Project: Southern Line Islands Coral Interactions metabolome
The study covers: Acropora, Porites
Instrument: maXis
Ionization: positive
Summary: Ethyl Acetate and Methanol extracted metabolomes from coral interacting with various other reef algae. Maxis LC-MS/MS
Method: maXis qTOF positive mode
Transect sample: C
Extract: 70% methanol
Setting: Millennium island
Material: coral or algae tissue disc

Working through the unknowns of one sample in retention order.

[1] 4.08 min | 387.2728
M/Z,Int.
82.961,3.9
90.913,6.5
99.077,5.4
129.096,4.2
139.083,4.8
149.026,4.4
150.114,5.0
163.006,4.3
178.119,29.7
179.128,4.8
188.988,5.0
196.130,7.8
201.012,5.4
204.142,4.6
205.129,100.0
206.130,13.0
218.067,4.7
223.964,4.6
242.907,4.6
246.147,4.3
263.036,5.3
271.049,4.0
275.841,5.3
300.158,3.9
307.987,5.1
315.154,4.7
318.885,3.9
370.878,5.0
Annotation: Best ion formula, uncertain: C20H36N4NaO2+. A better scan would help confirm this. Confidence 0.89.
Peak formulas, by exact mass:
m/z 205.129 C10H18N2NaO+
m/z 196.130 C9H19NNaO2+
m/z 178.119 C9H17NNaO+
m/z 139.083 C5H12N2NaO+

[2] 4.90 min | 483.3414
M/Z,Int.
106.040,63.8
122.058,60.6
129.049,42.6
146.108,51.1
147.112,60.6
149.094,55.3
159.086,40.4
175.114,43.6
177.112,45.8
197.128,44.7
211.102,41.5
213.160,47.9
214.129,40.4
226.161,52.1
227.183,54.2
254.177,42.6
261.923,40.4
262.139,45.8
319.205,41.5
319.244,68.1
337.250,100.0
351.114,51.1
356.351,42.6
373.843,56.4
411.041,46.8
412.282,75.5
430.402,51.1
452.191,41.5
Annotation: [M+NH4]+ of C26H43NO6; a weak lead is glycocholic acid, CC(CCC(=O)NCC(=O)O)C1CCC2C3C(O)CC4CC(O)CCC4(C)C3CC(O)C12C or something close to it. Confidence 0.56.
Chance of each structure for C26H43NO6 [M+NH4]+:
0.24 glycocholic acid, CC(CCC(=O)NCC(=O)O)C1CCC2C3C(O)CC4CC(O)CCC4(C)C3CC(O)C12C
0.05 CC(CCC(=O)NCC(=O)O)C1CCC2C3CC(O)C4CC(O)CCC4(C)C3CC(O)C12C
0.71 something else
Peak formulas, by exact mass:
m/z 412.282 C26H38NO3+ (loss of H9NO3)
m/z 254.177 C14H24NO3+
m/z 226.161 C16H20N+
m/z 213.160 C11H21N2O2+
m/z 197.128 C10H17N2O2+
m/z 149.094 C10H13O+
m/z 147.112 C6H15N2O2+
m/z 122.058 C7H8NO+

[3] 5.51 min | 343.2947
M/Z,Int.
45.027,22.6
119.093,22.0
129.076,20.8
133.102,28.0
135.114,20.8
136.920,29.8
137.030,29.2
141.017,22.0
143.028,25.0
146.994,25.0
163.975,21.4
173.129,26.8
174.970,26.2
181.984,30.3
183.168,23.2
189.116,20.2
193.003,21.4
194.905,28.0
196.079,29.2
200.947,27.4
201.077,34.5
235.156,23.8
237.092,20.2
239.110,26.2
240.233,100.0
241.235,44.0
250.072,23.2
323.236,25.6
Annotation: Best ion formula, uncertain: C19H39N2O3+. Some main peaks are unassigned, so the spectrum may be mixed.

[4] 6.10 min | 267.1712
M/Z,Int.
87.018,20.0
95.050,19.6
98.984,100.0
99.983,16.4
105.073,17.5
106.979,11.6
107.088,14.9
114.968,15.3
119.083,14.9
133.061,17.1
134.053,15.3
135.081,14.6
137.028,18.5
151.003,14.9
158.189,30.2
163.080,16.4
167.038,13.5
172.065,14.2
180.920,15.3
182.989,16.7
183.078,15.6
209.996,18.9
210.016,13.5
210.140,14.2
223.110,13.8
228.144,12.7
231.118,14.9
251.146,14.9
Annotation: Best ion formula, uncertain: C12H28O4P+. Some main peaks are unassigned, so the spectrum may be mixed.

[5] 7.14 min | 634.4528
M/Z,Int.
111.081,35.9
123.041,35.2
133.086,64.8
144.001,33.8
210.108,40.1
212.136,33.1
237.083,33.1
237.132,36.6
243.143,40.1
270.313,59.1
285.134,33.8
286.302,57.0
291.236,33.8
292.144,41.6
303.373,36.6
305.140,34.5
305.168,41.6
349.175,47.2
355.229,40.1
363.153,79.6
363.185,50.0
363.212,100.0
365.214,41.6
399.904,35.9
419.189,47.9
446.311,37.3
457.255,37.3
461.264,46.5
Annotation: Best ion formula, uncertain: C33H64NO10+. A better scan would help confirm this. Confidence 0.74.
Peak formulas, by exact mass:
m/z 446.311 C23H44NO7+
m/z 365.214 C17H33O8+
m/z 355.229 C16H35O8+
m/z 305.140 C17H21O5+
m/z 285.134 C14H21O6+
m/z 270.313 C18H40N+
m/z 237.132 C10H21O6+
m/z 133.086 C6H13O3+
m/z 111.081 C7H11O+

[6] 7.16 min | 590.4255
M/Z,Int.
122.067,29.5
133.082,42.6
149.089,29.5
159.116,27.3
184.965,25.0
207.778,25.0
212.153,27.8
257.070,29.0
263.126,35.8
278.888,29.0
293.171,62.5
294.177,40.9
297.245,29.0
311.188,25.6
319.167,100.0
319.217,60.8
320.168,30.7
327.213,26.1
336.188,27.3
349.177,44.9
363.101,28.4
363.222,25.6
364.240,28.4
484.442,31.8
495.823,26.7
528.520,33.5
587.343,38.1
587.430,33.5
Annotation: Best ion formula, uncertain: C31H60NO9+. A better scan would help confirm this. Some main peaks are unassigned, so the spectrum may be mixed.

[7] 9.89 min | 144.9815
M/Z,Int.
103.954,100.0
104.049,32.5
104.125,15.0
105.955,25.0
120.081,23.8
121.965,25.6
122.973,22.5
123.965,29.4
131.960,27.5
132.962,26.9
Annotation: Reads as inorganic or metal-containing ion. A better scan would help confirm this. Confidence 0.71.
